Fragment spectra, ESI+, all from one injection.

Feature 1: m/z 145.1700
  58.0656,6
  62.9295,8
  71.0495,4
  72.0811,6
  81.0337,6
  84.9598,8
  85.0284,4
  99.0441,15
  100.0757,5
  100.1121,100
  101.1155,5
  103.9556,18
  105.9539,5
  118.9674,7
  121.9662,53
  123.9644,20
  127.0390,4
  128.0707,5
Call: C8H21N2+; most likely C8H20N2 as [M+H]+. No structure assigned. Some main peaks are unassigned, so the spectrum may be mixed. Eluted at 8.5 min.

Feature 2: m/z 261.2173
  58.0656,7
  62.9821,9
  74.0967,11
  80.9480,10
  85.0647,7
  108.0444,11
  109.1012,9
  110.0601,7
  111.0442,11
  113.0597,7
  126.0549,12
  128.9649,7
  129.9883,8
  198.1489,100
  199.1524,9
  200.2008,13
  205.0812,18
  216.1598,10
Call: Tentative formulas, best first: C13H29N2O3+ (score 0.56, explains 67%). Under C13H29N2O3+: fragments: 216.1598 C11H22NO3+, 200.2008 C12H26NO+, 198.1489 C11H20NO2+, 126.0549 C6H8NO2+, 113.0597 C6H9O2+, 111.0442 C6H7O2+, 110.0601 C6H8NO+, 109.1012 C8H13+, 108.0444 C6H6NO+, 85.0647 C5H9O+, 74.0967 C4H12N+, 58.0656 C3H8N+. Neutral losses: C2H7N to 216.1598. Eluted at 3.1 min.

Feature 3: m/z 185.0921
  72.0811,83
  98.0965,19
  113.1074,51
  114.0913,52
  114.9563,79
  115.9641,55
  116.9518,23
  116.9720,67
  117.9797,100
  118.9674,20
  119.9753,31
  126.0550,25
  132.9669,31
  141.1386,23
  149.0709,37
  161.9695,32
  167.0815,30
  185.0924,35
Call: Tentative composition C8H13N2O3+. Some main peaks are unassigned, so the spectrum may be mixed. Eluted at 5.8 min.

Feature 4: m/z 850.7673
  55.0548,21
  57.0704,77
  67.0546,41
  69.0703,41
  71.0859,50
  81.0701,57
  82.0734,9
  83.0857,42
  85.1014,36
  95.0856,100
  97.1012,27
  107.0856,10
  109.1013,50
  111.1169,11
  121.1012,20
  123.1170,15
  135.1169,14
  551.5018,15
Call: Fragments with one fitting formula: 135.1169 C10H15+, 123.1170 C9H15+, 121.1012 C9H13+, 111.1169 C8H15+, 109.1013 C8H13+, 107.0856 C8H11+, 97.1012 C7H13+, 95.0856 C7H11+, 85.1014 C6H13+, 83.0857 C6H11+, 81.0701 C6H9+, 71.0859 C5H11+, 69.0703 C5H9+, 67.0546 C5H7+. Eluted at 7.9 min.

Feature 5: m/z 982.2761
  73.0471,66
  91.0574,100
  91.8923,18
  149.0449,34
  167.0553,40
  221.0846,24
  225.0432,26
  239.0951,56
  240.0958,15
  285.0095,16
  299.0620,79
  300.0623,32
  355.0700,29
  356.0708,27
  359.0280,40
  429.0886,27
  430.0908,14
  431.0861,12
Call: Reads as siloxane background ion. Eluted at 7.4 min.

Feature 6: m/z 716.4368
  87.0442,11 [C4H7O2+]
  89.0598,64
  90.0631,5
  91.8910,6
  105.0700,100 [C8H9+]
  106.0733,9
  121.0649,13 [C8H9O+]
  131.0857,9 [C10H11+]
  133.0860,32
  147.0806,13 [C10H11O+]
  149.0963,5 [C10H13O+]
  177.1126,4
  184.0735,4
  225.1274,18 [C16H17O+]
  247.7926,4
  269.1543,5 [C18H21O2+]
  353.1738,4
  513.2565,4
Call: Tentative composition C40H62NO10+. Eluted at 5.4 min.

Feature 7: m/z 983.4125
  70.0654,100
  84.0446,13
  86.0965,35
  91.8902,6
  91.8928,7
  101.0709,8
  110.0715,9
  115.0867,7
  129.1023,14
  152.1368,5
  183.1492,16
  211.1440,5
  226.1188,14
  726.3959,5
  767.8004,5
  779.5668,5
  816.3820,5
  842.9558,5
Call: Fragments with one fitting formula: 129.1023 C6H13N2O+, 115.0867 C5H11N2O+, 110.0715 C5H8N3+, 101.0709 C4H9N2O+, 86.0965 C5H12N+, 84.0446 C4H6NO+, 70.0654 C4H8N+. Eluted at 4.1 min.

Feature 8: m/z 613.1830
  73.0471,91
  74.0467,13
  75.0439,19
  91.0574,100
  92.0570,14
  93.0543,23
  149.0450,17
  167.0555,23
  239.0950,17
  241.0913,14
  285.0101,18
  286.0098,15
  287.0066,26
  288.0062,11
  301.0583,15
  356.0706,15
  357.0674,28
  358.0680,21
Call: Fragments with one fitting formula: 149.0450 C5H9O5+, 93.0543 C3H9O3+, 75.0439 C3H7O2+. Eluted at 7.7 min.

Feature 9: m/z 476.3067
  61.9731,7
  69.0861,8
  89.0598,100 [C4H9O2+ from *CCOCCO]
  133.0861,55 [C6H13O3+ from *CCOCCOCCO]
  147.8250,7
  204.9570,10
  216.2272,7
  238.2330,8
  244.2238,9
  291.1744,8
  303.9405,8
Call: Likely decaethylene glycol, OCCOCCOCCOCCOCCOCCOCCOCCOCCOCCO (C20H42O11, [M+NH4]+). Likely class: Organooxygen compounds. Eluted at 2.4 min.
Chance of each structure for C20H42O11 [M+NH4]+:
  decaethylene glycol, OCCOCCOCCOCCOCCOCCOCCOCCOCCOCCO (0.82)
  not listed (0.18)

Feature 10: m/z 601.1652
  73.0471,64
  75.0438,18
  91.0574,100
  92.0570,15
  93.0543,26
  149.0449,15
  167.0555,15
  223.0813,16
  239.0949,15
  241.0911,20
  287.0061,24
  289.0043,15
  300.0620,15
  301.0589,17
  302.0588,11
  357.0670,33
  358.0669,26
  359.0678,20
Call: Fragments with one fitting formula: 149.0449 C5H9O5+, 93.0543 C3H9O3+, 75.0438 C3H7O2+. Eluted at 7.3 min.

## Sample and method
Organism or sample type: Homo sapiens
MS platform: Q Exactive
This injection: material: human milk
